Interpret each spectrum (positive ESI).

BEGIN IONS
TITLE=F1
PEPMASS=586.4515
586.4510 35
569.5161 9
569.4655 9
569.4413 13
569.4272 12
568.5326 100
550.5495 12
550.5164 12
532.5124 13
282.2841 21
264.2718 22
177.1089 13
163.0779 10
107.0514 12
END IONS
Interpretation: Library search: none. Formula: undetermined. Mass differences fit NH3 to 569.4272. It comes off at 11.1 min.

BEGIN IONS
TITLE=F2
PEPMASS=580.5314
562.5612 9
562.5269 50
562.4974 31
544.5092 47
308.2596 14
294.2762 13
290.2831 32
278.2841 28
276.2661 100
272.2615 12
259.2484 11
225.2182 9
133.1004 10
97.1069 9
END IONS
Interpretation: Ion formula C36H70NO4+; adduct and structure open. It comes off at 11.1 min.

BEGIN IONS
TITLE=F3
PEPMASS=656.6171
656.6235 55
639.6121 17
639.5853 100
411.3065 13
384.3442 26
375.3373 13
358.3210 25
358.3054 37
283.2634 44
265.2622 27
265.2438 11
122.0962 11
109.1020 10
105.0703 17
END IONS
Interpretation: Best ion formula, uncertain: C40H82NO5+. Estimated probability 0.51. It comes off at 11.1 min.
Peak formulas, by exact mass: 656.6235 C40H82NO5+ precursor; 384.3442 C23H46NO3+; 358.3210 C25H42O+•; 283.2634 C18H35O2+; 122.0962 C8H12N+; 109.1020 C8H13+; 105.0703 C8H9+

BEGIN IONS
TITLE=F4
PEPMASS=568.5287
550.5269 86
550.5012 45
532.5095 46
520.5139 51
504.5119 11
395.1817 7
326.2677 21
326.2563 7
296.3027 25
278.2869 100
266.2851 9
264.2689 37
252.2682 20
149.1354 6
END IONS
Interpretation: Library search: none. Formula: undetermined. Mass differences fit 2 H2O to 532.5095, CH2O2 + H2O to 504.5119. It comes off at 11.2 min.

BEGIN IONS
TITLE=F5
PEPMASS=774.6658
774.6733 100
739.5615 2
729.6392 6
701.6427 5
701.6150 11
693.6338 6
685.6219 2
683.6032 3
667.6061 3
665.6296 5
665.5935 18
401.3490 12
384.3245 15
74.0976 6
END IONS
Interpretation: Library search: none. Formula: undetermined. Mass differences fit C3H9NO2 to 683.6032. Small ions: 74.0976 C4H12N+. It comes off at 11.2 min.

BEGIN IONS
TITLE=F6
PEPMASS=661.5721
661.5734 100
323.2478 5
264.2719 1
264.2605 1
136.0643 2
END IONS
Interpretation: Best ion formula, uncertain: C40H78NaO5+. Another ion of the same compound would help confirm this. It comes off at 11.2 min.

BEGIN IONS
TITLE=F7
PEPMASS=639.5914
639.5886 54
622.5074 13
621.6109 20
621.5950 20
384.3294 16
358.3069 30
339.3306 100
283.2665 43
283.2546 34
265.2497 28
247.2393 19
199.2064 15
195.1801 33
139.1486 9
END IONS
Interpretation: Best ion formula, uncertain: C40H79O5+. This scan alone may not settle the call. Some main peaks are unassigned, so the spectrum may be mixed. It comes off at 11.2 min.

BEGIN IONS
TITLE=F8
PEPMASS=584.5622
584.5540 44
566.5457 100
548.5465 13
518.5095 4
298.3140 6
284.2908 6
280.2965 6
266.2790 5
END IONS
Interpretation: Best ion formula, uncertain: C36H74NO4+. Another ion of the same compound would help confirm this. It comes off at 11.2 min.

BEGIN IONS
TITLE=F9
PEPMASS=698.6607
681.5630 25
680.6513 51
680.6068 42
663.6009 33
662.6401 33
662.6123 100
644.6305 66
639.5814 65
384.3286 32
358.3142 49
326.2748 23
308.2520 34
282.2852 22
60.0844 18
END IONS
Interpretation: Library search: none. Tentative formulas, best first: C43H89NO3P+ 0.19. Mass differences fit H2O to 680.6513, 2 H2O to 662.6401, 3 H2O to 644.6305. It comes off at 11.2 min.

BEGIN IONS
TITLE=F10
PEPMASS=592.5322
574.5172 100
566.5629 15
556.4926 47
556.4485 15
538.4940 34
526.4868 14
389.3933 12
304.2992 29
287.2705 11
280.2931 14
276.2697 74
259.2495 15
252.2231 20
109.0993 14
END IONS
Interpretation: Tentatively the lipid Cer 37:3;O3 (C37H69NO4, [M+H]+). Estimated probability 0.51. It comes off at 11.2 min.
Peak formulas, by exact mass: 574.5172 C37H68NO3+ (loss of H2O); 526.4868 C32H64NO4+ (loss of C5H6); 304.2992 C21H38N+; 276.2697 C19H34N+

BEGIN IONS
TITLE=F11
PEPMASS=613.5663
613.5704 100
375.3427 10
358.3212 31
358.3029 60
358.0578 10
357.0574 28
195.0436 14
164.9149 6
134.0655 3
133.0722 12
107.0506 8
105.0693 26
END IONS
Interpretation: Best ion formula, uncertain: C40H73N2O2+. Another ion of the same compound would help confirm this. It comes off at 11.2 min.

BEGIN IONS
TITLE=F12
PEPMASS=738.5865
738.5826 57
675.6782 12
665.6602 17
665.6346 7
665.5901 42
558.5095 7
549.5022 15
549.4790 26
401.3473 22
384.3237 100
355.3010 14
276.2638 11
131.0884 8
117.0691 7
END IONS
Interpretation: Best ion formula, uncertain: C43H80NO8+. Another ion of the same compound would help confirm this. Estimated probability 0.85. It comes off at 11.2 min.
Peak formulas, by exact mass: 738.5826 C43H80NO8+ precursor; 558.5095 C33H68NO5+ (loss of C10H12O3); 549.4790 C34H63NO4+•; 355.3010 C25H39O+; 117.0691 C9H9+

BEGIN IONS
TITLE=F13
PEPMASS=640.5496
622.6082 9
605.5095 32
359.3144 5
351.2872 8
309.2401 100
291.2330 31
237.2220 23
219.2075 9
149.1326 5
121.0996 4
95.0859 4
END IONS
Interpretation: Ion C38H74NO6+, likely [M+NH4]+ of C38H70O6; structure open. This scan alone may not settle the call. Estimated probability 0.84. It comes off at 11.3 min.
Peak formulas, by exact mass: 605.5095 C38H69O5+ (loss of H2O + NH3); 359.3144 C21H43O4+; 351.2872 C22H39O3+; 309.2401 C19H33O3+; 291.2330 C19H31O2+; 237.2220 C16H29O+; 149.1326 C11H17+; 95.0859 C7H11+

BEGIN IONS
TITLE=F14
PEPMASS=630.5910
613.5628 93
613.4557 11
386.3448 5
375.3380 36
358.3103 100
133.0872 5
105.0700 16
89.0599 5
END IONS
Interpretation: Tentatively CCCCCCCCCCCCCCCC(=O)NCc1cccc(CNC(=O)CCCCCCCCCCCCCCC)c1 or a related isomer (C40H72N2O2, [M+NH4]+). Estimated probability 0.68. It comes off at 11.3 min.
Peak formulas, by exact mass: 613.5628 C40H73N2O2+ (loss of NH3); 386.3448 C26H44NO+; 375.3380 C24H43N2O+; 358.3103 C24H40NO+; 105.0700 C8H9+
Ranked candidates for C40H72N2O2 [M+NH4]+: 0.68 CCCCCCCCCCCCCCCC(=O)NCc1cccc(CNC(=O)CCCCCCCCCCCCCCC)c1; 0.32 something else

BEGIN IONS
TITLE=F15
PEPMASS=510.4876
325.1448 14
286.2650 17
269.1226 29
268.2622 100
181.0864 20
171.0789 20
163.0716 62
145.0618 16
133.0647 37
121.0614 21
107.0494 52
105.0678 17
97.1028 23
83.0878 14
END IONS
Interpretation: Best ion formula, uncertain: C32H64NO3+. Another ion of the same compound would help confirm this. It comes off at 11.3 min.

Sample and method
Source given for the study: unidentified soil organisms
Acquired on: TripleTOF 5600
Sample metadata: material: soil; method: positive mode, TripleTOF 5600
Data set: Nitrogen deposition soil samples
MassIVE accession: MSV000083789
